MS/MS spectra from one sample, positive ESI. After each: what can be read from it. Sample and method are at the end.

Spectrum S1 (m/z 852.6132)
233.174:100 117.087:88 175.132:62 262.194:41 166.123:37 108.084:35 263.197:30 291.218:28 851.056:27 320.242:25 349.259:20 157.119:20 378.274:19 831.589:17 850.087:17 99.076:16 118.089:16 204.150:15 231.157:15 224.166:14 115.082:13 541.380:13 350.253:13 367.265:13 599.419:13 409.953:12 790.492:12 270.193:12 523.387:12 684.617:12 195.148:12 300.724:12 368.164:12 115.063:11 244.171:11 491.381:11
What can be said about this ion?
Small ions: 166.123 C10H16NO+. No formula scored well. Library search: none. Elutes at 394 s.

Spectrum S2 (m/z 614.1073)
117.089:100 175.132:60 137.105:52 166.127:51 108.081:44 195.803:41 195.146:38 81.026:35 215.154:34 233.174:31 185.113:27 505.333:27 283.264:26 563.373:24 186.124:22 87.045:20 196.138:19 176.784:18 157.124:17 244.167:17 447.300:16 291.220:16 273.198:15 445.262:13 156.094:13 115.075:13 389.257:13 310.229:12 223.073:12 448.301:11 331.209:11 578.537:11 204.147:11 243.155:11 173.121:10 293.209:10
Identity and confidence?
Small ions: 108.081 C7H10N+, 87.045 C4H7O2+. No formula scored well. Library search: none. Elutes at 425 s.

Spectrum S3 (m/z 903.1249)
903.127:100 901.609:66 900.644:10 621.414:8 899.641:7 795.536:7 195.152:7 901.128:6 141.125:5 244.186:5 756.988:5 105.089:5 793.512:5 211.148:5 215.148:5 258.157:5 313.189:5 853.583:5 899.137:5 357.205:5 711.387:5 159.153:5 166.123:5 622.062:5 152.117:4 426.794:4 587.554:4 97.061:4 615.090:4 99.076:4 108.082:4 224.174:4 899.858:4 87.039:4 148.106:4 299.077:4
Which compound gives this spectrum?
Small ions: 166.123 C10H16NO+, 148.106 C5H14N3O2+, 108.082 C7H10N+. No formula scored well. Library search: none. Elutes at 410 s.

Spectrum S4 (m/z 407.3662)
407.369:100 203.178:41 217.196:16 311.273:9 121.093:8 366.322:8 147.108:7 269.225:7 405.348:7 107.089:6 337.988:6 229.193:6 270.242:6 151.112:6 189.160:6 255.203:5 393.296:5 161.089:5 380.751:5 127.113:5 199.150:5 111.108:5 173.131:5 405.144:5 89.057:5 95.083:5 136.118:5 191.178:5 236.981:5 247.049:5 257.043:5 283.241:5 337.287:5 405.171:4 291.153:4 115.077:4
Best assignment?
Composition C30H47+; not identified further. This scan alone may not settle the call. Elutes at 386 s.

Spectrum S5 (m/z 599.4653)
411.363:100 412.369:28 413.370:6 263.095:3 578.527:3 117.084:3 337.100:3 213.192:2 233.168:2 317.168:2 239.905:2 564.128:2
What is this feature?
Ion C38H63O5+, likely [M+H]+ of C38H62O5; structure open. This scan alone may not settle the call. Elutes at 396 s.
Peak formulas, by exact mass: 411.363: C29H47O+
Possible structures for C38H62O5 [M+H]+ (probability): CCC(CCC(C)C1CCC2C3C(=O)C=C4CC(OC(=O)CCCCCCCC(=O)O)CCC4(C)C3CCC12C)C(C)C (in silico) 0.13; something else 0.87

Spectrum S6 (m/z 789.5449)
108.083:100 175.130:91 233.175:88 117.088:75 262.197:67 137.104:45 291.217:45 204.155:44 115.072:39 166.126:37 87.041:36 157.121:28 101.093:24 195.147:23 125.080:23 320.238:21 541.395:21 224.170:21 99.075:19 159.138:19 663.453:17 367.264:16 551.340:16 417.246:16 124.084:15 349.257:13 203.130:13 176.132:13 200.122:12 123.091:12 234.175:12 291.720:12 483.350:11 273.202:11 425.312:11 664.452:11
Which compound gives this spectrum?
Tentative composition C46H78O8P+. Another ion of the same compound would help confirm this. Some main peaks are unassigned, so the spectrum may be mixed. Elutes at 385 s.

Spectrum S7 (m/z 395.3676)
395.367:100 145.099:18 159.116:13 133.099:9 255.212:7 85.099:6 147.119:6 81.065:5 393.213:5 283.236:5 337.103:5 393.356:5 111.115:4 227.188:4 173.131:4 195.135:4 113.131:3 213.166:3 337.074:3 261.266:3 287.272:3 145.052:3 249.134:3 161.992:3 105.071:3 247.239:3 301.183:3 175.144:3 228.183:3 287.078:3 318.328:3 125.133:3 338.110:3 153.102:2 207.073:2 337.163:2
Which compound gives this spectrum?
Tentative composition C29H47+. This scan alone may not settle the call. Elutes at 402 s.

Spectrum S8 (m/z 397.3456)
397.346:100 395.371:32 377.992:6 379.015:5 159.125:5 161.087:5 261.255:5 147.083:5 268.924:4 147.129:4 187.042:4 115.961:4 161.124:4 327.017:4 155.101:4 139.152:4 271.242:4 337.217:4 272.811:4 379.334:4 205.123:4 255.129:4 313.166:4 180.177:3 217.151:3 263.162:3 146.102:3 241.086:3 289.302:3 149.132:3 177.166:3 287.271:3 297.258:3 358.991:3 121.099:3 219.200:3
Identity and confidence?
Tentative composition C28H45O+. This scan alone may not settle the call. Elutes at 407 s.

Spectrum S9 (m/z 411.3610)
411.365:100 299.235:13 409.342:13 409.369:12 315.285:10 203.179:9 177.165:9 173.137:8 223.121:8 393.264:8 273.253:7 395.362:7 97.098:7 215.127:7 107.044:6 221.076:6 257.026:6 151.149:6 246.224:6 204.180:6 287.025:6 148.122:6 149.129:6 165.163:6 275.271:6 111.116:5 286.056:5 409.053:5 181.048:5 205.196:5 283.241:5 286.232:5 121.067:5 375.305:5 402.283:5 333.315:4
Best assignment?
Tentative composition C29H47O+. This scan alone may not settle the call. Elutes at 396 s.

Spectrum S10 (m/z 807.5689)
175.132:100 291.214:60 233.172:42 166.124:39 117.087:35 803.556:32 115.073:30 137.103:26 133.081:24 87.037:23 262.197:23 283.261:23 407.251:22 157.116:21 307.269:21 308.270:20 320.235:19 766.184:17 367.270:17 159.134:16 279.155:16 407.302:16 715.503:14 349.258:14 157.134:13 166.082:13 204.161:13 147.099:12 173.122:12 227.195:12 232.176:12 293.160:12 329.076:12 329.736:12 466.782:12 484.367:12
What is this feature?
Tentative composition C46H81NO8P+. What was isolated is the M+1 isotope of that ion. Elutes at 393 s.

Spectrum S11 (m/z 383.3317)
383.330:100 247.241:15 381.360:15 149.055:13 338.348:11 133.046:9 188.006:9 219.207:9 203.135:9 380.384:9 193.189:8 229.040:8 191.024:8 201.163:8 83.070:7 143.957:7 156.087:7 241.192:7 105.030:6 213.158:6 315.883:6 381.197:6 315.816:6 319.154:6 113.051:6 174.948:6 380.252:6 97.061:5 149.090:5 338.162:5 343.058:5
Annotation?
Tentative composition C27H43O+. This scan alone may not settle the call. Elutes at 395 s.

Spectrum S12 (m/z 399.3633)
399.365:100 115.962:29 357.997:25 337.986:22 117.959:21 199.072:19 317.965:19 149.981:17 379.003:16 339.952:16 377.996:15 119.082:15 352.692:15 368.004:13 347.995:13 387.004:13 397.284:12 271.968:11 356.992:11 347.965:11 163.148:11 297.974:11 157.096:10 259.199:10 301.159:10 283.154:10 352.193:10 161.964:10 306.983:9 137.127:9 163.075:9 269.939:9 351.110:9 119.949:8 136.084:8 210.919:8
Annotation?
Tentative composition C28H47O+. This scan alone may not settle the call. Some main peaks are unassigned, so the spectrum may be mixed. Elutes at 419 s.

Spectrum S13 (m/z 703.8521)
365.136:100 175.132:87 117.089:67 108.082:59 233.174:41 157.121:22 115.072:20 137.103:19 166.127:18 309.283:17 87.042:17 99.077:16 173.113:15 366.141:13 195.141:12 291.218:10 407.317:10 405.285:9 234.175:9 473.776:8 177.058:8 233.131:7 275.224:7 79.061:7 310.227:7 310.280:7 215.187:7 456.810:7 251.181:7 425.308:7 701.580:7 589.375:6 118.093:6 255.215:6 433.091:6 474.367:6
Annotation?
Small ions: 108.082 C7H10N+, 87.042 C4H7O2+. No formula scored well. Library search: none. Elutes at 426 s.

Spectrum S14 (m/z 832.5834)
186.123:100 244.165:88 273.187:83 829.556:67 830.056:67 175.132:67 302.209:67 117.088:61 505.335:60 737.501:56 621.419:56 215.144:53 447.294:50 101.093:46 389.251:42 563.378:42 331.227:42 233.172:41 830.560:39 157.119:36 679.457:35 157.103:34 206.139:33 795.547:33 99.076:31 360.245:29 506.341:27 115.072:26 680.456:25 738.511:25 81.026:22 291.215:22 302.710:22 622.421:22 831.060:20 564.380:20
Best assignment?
Tentative composition C48H83NO8P+. This scan alone may not settle the call. Elutes at 392 s.

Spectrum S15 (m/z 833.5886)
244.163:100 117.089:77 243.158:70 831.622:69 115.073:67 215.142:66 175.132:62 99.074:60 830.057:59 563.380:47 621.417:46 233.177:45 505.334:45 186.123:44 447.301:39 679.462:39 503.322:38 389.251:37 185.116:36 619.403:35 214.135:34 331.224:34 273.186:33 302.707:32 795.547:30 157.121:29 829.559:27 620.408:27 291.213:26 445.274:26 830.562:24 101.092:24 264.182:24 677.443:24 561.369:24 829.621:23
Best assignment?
A weak lead: PC 40:7, C48H82NO8P, [M+H]+. What was isolated is the M+1 isotope of that ion. Elutes at 389 s.

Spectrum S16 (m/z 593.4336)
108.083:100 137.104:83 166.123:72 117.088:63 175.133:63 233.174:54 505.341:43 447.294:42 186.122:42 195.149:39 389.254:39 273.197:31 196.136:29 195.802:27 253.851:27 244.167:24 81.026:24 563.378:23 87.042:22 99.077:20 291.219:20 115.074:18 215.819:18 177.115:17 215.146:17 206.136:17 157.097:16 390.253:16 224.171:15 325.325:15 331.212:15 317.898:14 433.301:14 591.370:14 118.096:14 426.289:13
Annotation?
Small ions: 118.096 C4H12N3O+, 87.042 C4H7O2+. No formula scored well. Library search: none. Elutes at 416 s.

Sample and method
Sample origin: Homo sapiens
Acquired on: maXis
Material: skin
Clinical group: healthy
Project: DrugMetabolism
Accession: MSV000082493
